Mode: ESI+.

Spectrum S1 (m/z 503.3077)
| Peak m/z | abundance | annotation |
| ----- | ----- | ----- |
| 87.0444 | 4 |  |
| 89.0602 | 43 | C4H9O2+ (piece *CCOCCO) |
| 110.0709 | 7 |  |
| 116.0751 | 7 |  |
| 120.0816 | 6 |  |
| 129.0997 | 4 |  |
| 130.0474 | 6 |  |
| 130.0959 | 5 |  |
| 133.0864 | 100 | C6H13O3+ (piece *CCOCCOCCO) |
| 134.0906 | 5 |  |
| 177.1117 | 25 | C8H17O4+ (piece *CCOCCOCCOCCO) |
| 181.0972 | 11 |  |
| 185.1621 | 4 |  |
| 199.1087 | 5 |  |
| 201.1374 | 8 |  |
| 221.1286 | 4 |  |
| 229.1018 | 5 | C18H13+ |
| 229.1524 | 16 |  |
| 247.1133 | 8 | C18H15O+ |
| 270.1517 | 3 |  |
| 363.1705 | 5 |  |
| 491.2587 | 4 |  |
ID: Likely undecaethylene glycol, OCCOCCOCCOCCOCCOCCOCCOCCOCCOCCOCCO (C22H46O12, [M+H]+). Class: Organooxygen compounds. (p = 0.85). Elutes at 3.1 min.
Chance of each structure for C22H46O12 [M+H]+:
- undecaethylene glycol, OCCOCCOCCOCCOCCOCCOCCOCCOCCOCCOCCO 85%
- none of these 15%

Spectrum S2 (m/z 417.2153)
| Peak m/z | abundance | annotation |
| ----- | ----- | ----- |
| 86.0953 | 9 | C5H12N+ |
| 102.0549 | 9 | C4H8NO2+ |
| 104.0504 | 21 | C7H6N+ |
| 110.0723 | 9 | C5H8N3+ |
| 116.0728 | 31 |  |
| 120.0796 | 14 | C8H10N+ |
| 127.0859 | 100 | C6H11N2O+ |
| 129.1033 | 8 | C6H13N2O+ |
| 139.0502 | 8 | C6H7N2O2+ |
| 155.0789 | 80 |  |
| 161.0759 | 11 |  |
| 169.1360 | 9 |  |
| 172.1147 | 55 |  |
| 183.1523 | 10 |  |
| 184.1032 | 14 |  |
| 201.1233 | 10 | C9H17N2O3+ |
| 212.0963 | 9 |  |
| 217.1354 | 79 | C13H17N2O+ |
| 245.1203 | 9 |  |
| 246.1358 | 10 | C11H20NO5+ |
| 266.1562 | 12 | C18H20NO+ |
| 299.1770 | 11 | C18H23N2O2+ |
ID: Tentative composition C21H29N4O5+. (p = 0.58). Elutes at 3.1 min.
Chance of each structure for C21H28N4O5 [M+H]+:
- NC(Cc1ccccc1)C(=O)N1CCCC1C(=O)NCC(=O)N1CCCC1C(=O)O 32%
- NCC(=O)N1CCCC1C(=O)NC(Cc1ccccc1)C(=O)N1CCCC1C(=O)O (in silico) 4%
- none of these 64%

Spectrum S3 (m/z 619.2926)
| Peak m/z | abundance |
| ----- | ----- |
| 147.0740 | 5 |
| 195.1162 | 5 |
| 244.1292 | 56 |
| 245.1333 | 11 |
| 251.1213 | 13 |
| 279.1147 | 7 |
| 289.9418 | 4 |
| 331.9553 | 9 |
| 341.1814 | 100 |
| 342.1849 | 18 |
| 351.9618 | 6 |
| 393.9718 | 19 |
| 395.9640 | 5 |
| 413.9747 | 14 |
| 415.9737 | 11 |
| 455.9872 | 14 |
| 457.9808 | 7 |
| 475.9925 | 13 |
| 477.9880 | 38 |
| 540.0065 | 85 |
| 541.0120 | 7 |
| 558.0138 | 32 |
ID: C29H43N6O7S+; most likely C29H42N6O7S as [M+H]+. No structure assigned. Much of the strong signal is not assigned to this ion. Elutes at 3.2 min.

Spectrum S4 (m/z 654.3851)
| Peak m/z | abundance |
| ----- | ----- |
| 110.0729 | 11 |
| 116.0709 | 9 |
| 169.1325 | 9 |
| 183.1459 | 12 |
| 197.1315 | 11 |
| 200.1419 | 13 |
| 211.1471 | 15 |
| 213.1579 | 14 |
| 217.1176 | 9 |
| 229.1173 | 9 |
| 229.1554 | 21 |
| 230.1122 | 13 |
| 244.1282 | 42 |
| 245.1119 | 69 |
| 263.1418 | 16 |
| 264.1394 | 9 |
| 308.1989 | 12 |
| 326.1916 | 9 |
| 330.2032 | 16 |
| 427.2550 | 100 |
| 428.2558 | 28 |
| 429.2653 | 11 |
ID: Tentative composition C31H53N6O9+. The selected precursor is its M+1 isotope peak. (p = 0.60). Elutes at 3.2 min.

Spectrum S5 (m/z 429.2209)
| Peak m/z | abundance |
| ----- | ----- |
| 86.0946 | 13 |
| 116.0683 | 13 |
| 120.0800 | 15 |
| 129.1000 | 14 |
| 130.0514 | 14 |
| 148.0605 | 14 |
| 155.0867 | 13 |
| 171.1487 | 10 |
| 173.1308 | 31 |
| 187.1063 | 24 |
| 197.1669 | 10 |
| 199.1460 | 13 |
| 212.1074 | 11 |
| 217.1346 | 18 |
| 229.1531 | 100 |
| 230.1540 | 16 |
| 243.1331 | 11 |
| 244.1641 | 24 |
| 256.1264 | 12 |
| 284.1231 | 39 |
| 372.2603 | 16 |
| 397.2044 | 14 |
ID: No annotation. Elutes at 3.2 min.

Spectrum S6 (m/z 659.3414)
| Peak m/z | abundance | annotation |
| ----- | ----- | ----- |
| 171.1129 | 3 |  |
| 217.1333 | 21 | C13H17N2O+ |
| 218.1353 | 4 |  |
| 245.1140 | 100 |  |
| 246.1165 | 11 |  |
| 268.1650 | 9 |  |
| 316.1656 | 3 |  |
| 387.2377 | 4 |  |
| 392.1800 | 5 |  |
| 415.2335 | 3 |  |
| 489.2341 | 13 |  |
| 490.2366 | 3 |  |
| 560.2678 | 2 |  |
ID: [M+H]+ of C32H46N6O9; probably CC(NC(=O)C(N)C(C)C)C(=O)N1CCCC1C(=O)NC(Cc1ccccc1)C(=O)N1CCCC1C(=O)NC(CCC(=O)O)C(=O)O or a near isomer. Class: Carboxylic acids and derivatives. (p = 0.80). Elutes at 3.2 min.
Chance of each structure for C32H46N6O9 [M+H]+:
- CC(NC(=O)C(N)C(C)C)C(=O)N1CCCC1C(=O)NC(Cc1ccccc1)C(=O)N1CCCC1C(=O)NC(CCC(=O)O)C(=O)O 80%
- none of these 20%

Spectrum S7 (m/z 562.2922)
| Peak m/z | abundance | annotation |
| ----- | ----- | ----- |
| 89.0599 | 11 | C4H9O2+ |
| 104.0535 | 10 | C4H10NS+ |
| 130.0857 | 5 | C6H12NO2+ |
| 133.0861 | 28 | C6H13O3+ |
| 141.0655 | 4 |  |
| 175.1070 | 9 | C7H15N2O3+ |
| 177.1131 | 12 |  |
| 183.1496 | 5 | C10H19N2O+ |
| 185.0918 | 23 | C8H13N2O3+ |
| 203.1028 | 12 | C8H15N2O4+ |
| 211.1444 | 5 | C11H19N2O2+ |
| 221.1393 | 3 |  |
| 223.1515 | 3 |  |
| 229.1028 | 2 |  |
| 229.1545 | 100 | C11H21N2O3+ |
| 230.1573 | 11 |  |
| 231.1610 | 3 |  |
| 245.1118 | 2 |  |
| 251.1511 | 3 |  |
| 316.1339 | 2 |  |
| 360.1952 | 7 |  |
| 547.3306 | 6 |  |
ID: C24H44N5O8S+; most likely C24H43N5O8S as [M+H]+. No structure assigned. (p = 0.87). Elutes at 3.2 min.

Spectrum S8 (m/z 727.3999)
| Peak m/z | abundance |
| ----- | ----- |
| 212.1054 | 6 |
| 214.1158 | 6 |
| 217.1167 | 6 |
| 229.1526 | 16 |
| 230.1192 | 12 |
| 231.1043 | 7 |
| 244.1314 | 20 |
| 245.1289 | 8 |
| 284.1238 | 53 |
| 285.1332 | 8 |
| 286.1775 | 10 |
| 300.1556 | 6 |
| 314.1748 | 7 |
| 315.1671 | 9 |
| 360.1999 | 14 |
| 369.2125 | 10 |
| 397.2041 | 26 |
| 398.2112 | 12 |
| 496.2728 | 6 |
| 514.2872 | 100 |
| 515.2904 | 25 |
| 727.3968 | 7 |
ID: Tentative composition C32H55N8O11+. (p = 0.88). Elutes at 3.2 min.

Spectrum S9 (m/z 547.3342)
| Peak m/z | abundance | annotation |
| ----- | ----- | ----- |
| 87.0451 | 6 | C4H7O2+ |
| 89.0606 | 61 | C4H9O2+ (piece *CCOCCO) |
| 104.0560 | 4 |  |
| 120.0736 | 3 |  |
| 131.0682 | 5 |  |
| 133.0855 | 100 | C6H13O3+ (piece *CCOCCOCCO) |
| 134.0923 | 5 |  |
| 147.0819 | 3 |  |
| 155.0829 | 5 |  |
| 175.0962 | 7 | C8H15O4+ |
| 177.1123 | 41 | C8H17O4+ (piece *CCOCCOCCOCCO) |
| 183.1143 | 4 |  |
| 186.1167 | 3 |  |
| 195.1128 | 7 |  |
| 221.1392 | 5 | C10H21O5+ (piece *CCOCCOCCOCCOCCO) |
| 229.1554 | 6 |  |
| 233.1298 | 3 |  |
| 244.1232 | 3 |  |
| 244.1571 | 4 |  |
| 255.1447 | 3 |  |
| 371.2263 | 3 |  |
| 447.2041 | 3 |  |
ID: Likely dodecaethylene glycol, OCCOCCOCCOCCOCCOCCOCCOCCOCCOCCOCCOCCO (C24H50O13, [M+H]+). Class: Organooxygen compounds. (p = 0.78). Elutes at 3.2 min.
Chance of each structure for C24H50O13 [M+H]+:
- dodecaethylene glycol, OCCOCCOCCOCCOCCOCCOCCOCCOCCOCCOCCOCCO 78%
- none of these 22%

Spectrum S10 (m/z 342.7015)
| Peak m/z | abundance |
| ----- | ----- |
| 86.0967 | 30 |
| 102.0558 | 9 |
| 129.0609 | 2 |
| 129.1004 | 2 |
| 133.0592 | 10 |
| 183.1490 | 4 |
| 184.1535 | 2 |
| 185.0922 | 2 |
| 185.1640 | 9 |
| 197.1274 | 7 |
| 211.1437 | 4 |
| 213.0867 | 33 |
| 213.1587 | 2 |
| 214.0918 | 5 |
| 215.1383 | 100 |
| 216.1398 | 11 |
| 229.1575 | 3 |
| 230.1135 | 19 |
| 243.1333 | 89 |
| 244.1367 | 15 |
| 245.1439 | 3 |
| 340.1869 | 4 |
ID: Low-mass fragments fit 102.0558 C4H8NO2+, 86.0967 C5H12N+. Often a marker: 86.0967 (leucine or isoleucine immonium); isomers are possible. Elutes at 3.2 min.

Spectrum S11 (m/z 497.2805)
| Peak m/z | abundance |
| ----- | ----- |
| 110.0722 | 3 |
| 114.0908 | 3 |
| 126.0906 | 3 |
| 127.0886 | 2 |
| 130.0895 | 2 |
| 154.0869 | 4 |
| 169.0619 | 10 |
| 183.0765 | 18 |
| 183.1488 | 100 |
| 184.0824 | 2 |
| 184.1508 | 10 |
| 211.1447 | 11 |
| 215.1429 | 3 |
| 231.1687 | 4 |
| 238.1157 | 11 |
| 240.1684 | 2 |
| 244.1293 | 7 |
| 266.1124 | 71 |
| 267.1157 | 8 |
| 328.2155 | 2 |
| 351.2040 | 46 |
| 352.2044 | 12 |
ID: C23H38N5O7+; most likely C23H37N5O7 as [M+H]+. No structure assigned. Class: Polypeptides. The selected precursor is its M+1 isotope peak. (p = 0.88). Elutes at 3.3 min.

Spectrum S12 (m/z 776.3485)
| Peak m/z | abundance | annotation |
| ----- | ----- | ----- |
| 136.0769 | 32 | C8H10NO+ |
| 137.0767 | 10 |  |
| 159.0782 | 6 | C6H11N2O3+ |
| 187.0675 | 9 |  |
| 203.1021 | 100 |  |
| 204.1072 | 8 |  |
| 213.0869 | 6 |  |
| 230.1140 | 36 |  |
| 243.1324 | 7 |  |
| 244.1217 | 9 | C12H14N5O+ |
| 245.1134 | 6 |  |
| 245.1345 | 7 |  |
| 318.1250 | 8 |  |
| 340.1540 | 20 |  |
| 356.2208 | 6 |  |
| 366.1628 | 11 |  |
| 383.1930 | 28 |  |
| 411.1877 | 73 |  |
| 412.1922 | 21 |  |
| 546.2575 | 10 |  |
| 574.2558 | 14 |  |
| 575.2584 | 7 |  |
ID: C35H50N7O13+; most likely C35H49N7O13 as [M+H]+. No structure assigned. Class: Polypeptides. A better scan would help confirm this. (p = 0.88). Elutes at 3.3 min.

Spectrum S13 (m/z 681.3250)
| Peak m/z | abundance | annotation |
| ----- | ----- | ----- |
| 154.0885 | 12 |  |
| 155.0847 | 6 |  |
| 185.1673 | 7 |  |
| 197.1258 | 8 |  |
| 213.0861 | 22 |  |
| 215.1388 | 8 |  |
| 226.1212 | 5 |  |
| 227.1110 | 14 |  |
| 228.1378 | 5 |  |
| 229.1513 | 7 | C9H22N2NaO3+ |
| 230.1126 | 100 |  |
| 243.1332 | 64 |  |
| 244.1373 | 16 |  |
| 314.1714 | 5 |  |
| 326.2029 | 6 |  |
| 329.1791 | 7 |  |
| 342.2092 | 6 |  |
| 356.2169 | 47 |  |
| 455.2915 | 8 |  |
| 552.2740 | 9 |  |
| 679.3333 | 6 |  |
| 681.3204 | 45 | precursor |
ID: [M+Na]+ of C32H46N6O9; probably CC(NC(=O)C(N)C(C)C)C(=O)N1CCCC1C(=O)NC(Cc1ccccc1)C(=O)N1CCCC1C(=O)NC(CCC(=O)O)C(=O)O or a near isomer. Class: Carboxylic acids and derivatives. This ion alone may not settle the call. (p = 0.71). Elutes at 3.3 min.

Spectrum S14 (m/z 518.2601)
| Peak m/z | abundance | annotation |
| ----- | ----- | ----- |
| 86.0977 | 10 | C5H12N+ |
| 120.0803 | 8 |  |
| 130.1102 | 6 |  |
| 167.0764 | 5 |  |
| 180.0705 | 4 |  |
| 183.1477 | 7 |  |
| 197.1243 | 6 |  |
| 198.1242 | 6 |  |
| 215.0829 | 4 |  |
| 229.1560 | 5 |  |
| 244.1674 | 7 |  |
| 245.1195 | 8 |  |
| 259.0901 | 5 |  |
| 263.1304 | 8 |  |
| 287.1102 | 4 |  |
| 288.0853 | 5 |  |
| 306.1033 | 41 |  |
| 350.1958 | 5 |  |
| 373.1946 | 10 |  |
| 419.1861 | 100 |  |
| 420.2033 | 11 |  |
| 473.2501 | 5 |  |
ID: C23H37N5NaO7+; most likely C23H37N5O7 as [M+Na]+. No structure assigned. A better scan would help confirm this. (p = 0.92). Elutes at 3.3 min.

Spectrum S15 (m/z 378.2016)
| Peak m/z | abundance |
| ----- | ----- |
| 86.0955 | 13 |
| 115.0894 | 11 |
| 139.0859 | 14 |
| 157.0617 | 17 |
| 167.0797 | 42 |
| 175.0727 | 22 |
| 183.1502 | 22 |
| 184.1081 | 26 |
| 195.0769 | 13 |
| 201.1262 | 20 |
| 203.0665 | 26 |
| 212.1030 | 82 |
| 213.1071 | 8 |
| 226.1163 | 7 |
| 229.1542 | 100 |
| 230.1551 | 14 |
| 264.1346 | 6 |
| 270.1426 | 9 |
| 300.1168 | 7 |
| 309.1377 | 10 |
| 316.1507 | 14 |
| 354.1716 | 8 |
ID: Likely magnesium adduct ion: MgC18H30N2O5+. (p = 0.60). Elutes at 3.3 min.

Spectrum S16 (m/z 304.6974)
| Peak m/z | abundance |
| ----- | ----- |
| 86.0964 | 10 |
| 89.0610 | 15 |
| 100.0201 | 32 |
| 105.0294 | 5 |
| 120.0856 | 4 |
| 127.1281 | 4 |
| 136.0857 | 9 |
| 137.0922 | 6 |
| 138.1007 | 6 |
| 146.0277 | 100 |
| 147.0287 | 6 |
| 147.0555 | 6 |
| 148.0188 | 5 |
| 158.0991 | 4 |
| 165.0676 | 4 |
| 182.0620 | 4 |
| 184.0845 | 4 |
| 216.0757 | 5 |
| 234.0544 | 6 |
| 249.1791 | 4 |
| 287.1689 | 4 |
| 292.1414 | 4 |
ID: Low-mass fragments fit 89.0610 C4H9O2+, 86.0964 C5H12N+. Often a marker: 89.0610 (polyethylene glycol unit); isomers are possible. Elutes at 3.3 min.

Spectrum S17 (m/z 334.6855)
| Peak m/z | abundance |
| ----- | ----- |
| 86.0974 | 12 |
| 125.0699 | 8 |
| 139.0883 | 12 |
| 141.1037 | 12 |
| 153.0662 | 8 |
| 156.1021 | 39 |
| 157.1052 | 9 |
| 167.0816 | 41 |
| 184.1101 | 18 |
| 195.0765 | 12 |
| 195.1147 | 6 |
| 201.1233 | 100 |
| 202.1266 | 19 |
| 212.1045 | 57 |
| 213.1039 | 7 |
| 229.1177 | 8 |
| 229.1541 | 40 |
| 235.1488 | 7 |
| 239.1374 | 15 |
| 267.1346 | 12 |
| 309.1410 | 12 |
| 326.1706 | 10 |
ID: Low-mass fragments fit 86.0974 C5H12N+. Elutes at 3.3 min.

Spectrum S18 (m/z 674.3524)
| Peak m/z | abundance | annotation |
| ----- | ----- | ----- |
| 110.0669 | 9 |  |
| 120.0796 | 10 | C8H10N+ |
| 167.0787 | 11 |  |
| 171.1113 | 8 |  |
| 211.1428 | 13 |  |
| 213.1206 | 9 | C5H17N4O5+ |
| 217.1325 | 100 | C13H17N2O+ |
| 218.1329 | 28 |  |
| 226.1179 | 18 | C10H16N3O3+ |
| 229.1527 | 13 | C11H21N2O3+ |
| 244.1289 | 22 |  |
| 245.1268 | 81 |  |
| 313.1577 | 10 |  |
| 314.1737 | 15 |  |
| 323.1673 | 11 |  |
| 428.2150 | 12 |  |
| 430.2298 | 35 |  |
| 431.2313 | 9 |  |
| 470.2479 | 13 |  |
| 527.2776 | 68 |  |
| 528.2913 | 25 |  |
| 674.3453 | 38 | precursor |
ID: Tentatively CC(C)C(NC(=O)C(CO)NC(=O)C(CCC(N)=O)NC(=O)C1CCCN1C(=O)C1CCCN1C(=O)C(N)Cc1ccccc1)C(=O)O or a related isomer (C32H47N7O9, [M+H]+). Class: Polypeptides. (p = 0.69). Elutes at 3.4 min.
Chance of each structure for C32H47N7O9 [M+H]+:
- CC(C)C(NC(=O)C(CO)NC(=O)C(CCC(N)=O)NC(=O)C1CCCN1C(=O)C1CCCN1C(=O)C(N)Cc1ccccc1)C(=O)O 69%
- none of these 31%

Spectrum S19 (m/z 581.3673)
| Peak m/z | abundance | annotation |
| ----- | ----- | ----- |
| 155.0817 | 16 | C7H11N2O2+ |
| 169.1344 | 62 | C9H17N2O+ |
| 171.0775 | 10 | C7H11N2O3+ |
| 183.0871 | 12 |  |
| 183.1484 | 10 | C10H19N2O+ |
| 185.0916 | 28 | C8H13N2O3+ |
| 186.1262 | 35 | C13H16N+ |
| 197.1271 | 48 |  |
| 207.1149 | 10 |  |
| 212.1033 | 12 | C9H14N3O3+ |
| 213.0863 | 22 |  |
| 215.1379 | 63 |  |
| 217.0826 | 14 |  |
| 229.1545 | 19 | C11H21N2O3+ |
| 230.1119 | 100 |  |
| 255.1347 | 15 |  |
| 272.1634 | 29 |  |
| 284.1229 | 26 |  |
| 310.2130 | 13 | C16H28N3O3+ |
| 367.2371 | 18 | C18H31N4O4+ |
| 534.2205 | 16 |  |
| 535.2183 | 11 |  |
ID: Tentatively CC(C)CC(NC(=O)C(NC(=O)C1CCCN1)C(C)C)C(=O)NCC(=O)N1CCCC1C(=O)NC(C(=O)O)C(C)C or a related isomer (C28H48N6O7, [M+H]+). (p = 0.50). Elutes at 3.4 min.
Chance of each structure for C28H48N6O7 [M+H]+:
- CC(C)CC(NC(=O)C(NC(=O)C1CCCN1)C(C)C)C(=O)NCC(=O)N1CCCC1C(=O)NC(C(=O)O)C(C)C 41%
- none of these 59%

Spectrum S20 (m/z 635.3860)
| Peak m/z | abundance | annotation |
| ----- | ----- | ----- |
| 87.0463 | 6 |  |
| 89.0610 | 17 | C4H9O2+ (piece *CCOCCO) |
| 90.0642 | 4 |  |
| 110.0669 | 4 |  |
| 113.0598 | 6 | C6H9O2+ |
| 130.0847 | 4 |  |
| 133.0866 | 100 | C6H13O3+ (piece *CCOCCOCCO) |
| 134.0931 | 6 |  |
| 147.0770 | 8 |  |
| 175.0961 | 9 | C8H15O4+ |
| 177.1137 | 36 | C8H17O4+ (piece *CCOCCOCCOCCO) |
| 211.1436 | 7 |  |
| 217.1184 | 18 |  |
| 219.0876 | 6 | C9H15O6+ |
| 226.1255 | 7 |  |
| 229.1586 | 8 | C16H21O+ |
| 230.1160 | 11 |  |
| 244.1218 | 6 |  |
| 314.1741 | 26 |  |
| 315.1769 | 7 |  |
| 337.1483 | 4 | C14H25O9+ |
| 441.2120 | 6 |  |
ID: Likely HO-PEG14-OH, OCCOCCOCCOCCOCCOCCOCCOCCOCCOCCOCCOCCOCCOCCO (C28H58O15, [M+H]+). Class: Organooxygen compounds. (p = 0.85). Elutes at 3.4 min.
Chance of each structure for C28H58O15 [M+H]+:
- HO-PEG14-OH, OCCOCCOCCOCCOCCOCCOCCOCCOCCOCCOCCOCCOCCOCCO 85%
- none of these 15%

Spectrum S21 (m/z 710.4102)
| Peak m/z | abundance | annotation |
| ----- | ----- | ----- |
| 155.0813 | 19 | C7H11N2O2+ |
| 169.1331 | 9 | C9H17N2O+ |
| 197.1275 | 9 | C10H17N2O2+ |
| 199.1083 | 16 | C9H15N2O3+ |
| 209.0929 | 16 | C10H13N2O3+ |
| 215.1382 | 100 | C10H19N2O3+ |
| 216.1422 | 10 |  |
| 227.1022 | 16 |  |
| 272.1602 | 60 |  |
| 273.1638 | 10 |  |
| 280.1649 | 39 |  |
| 281.1677 | 9 |  |
| 308.1607 | 19 |  |
| 326.1719 | 35 |  |
| 385.2452 | 27 |  |
| 393.2482 | 28 |  |
| 411.2592 | 10 |  |
| 421.2436 | 21 |  |
| 439.2565 | 24 |  |
| 478.2661 | 27 |  |
| 496.2778 | 25 |  |
| 710.4102 | 40 | precursor |
ID: Tentatively CC(C)CC(NC(=O)C(NC(=O)C1CCCN1C(=O)C(N)CCC(=O)O)C(C)C)C(=O)NCC(=O)N1CCCC1C(=O)NC(C(=O)O)C(C)C or a related isomer (C33H55N7O10, [M+H]+). Class: Polypeptides. (p = 0.66). Elutes at 3.4 min.
Chance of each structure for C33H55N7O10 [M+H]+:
- CC(C)CC(NC(=O)C(NC(=O)C1CCCN1C(=O)C(N)CCC(=O)O)C(C)C)C(=O)NCC(=O)N1CCCC1C(=O)NC(C(=O)O)C(C)C 66%
- none of these 34%

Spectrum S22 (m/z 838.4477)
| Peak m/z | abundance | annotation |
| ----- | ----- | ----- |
| 183.1494 | 7 | C10H19N2O+ |
| 230.1132 | 27 |  |
| 245.1254 | 8 |  |
| 252.1336 | 6 |  |
| 337.2231 | 23 |  |
| 338.2280 | 6 |  |
| 365.2178 | 52 |  |
| 366.2262 | 4 |  |
| 399.1956 | 5 |  |
| 440.2443 | 6 |  |
| 467.2679 | 4 |  |
| 497.2688 | 5 |  |
| 577.2965 | 5 |  |
| 581.3531 | 7 |  |
| 594.3226 | 100 |  |
| 595.3260 | 46 |  |
| 596.3234 | 5 |  |
| 609.3376 | 30 |  |
| 610.3414 | 11 |  |
| 741.3874 | 4 |  |
| 821.4374 | 4 |  |
| 838.4442 | 95 | precursor |
ID: Tentatively CCC(C)C(NC(=O)C1CCCN1C(=O)CNC(=O)C1CCCN1C(=O)C(Cc1ccccc1)NC(=O)C1CCCN1)C(=O)N1CCCC1C(=O)NC(CC(N)=O)C(=O)O or a related isomer (C41H59N9O10, [M+H]+). Class: Peptidomimetics. (p = 0.51). Elutes at 3.4 min.
Chance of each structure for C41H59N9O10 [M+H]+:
- CCC(C)C(NC(=O)C1CCCN1C(=O)CNC(=O)C1CCCN1C(=O)C(Cc1ccccc1)NC(=O)C1CCCN1)C(=O)N1CCCC1C(=O)NC(CC(N)=O)C(=O)O 51%
- CC(C)CC(NC(=O)C1CCCN1C(=O)CNC(=O)C1CCCN1C(=O)C(Cc1ccccc1)NC(=O)C1CCCN1)C(=O)N1CCCC1C(=O)NC(CC(N)=O)C(=O)O (in silico) 5%
- none of these 44%

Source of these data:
Instrument: maXis
This injection: time: 6 h; treatment: Chenodeoxycholic acid; setting: bioreactor
Project: Bile Acid Bioreactor Samples
Keywords: Bile Acids
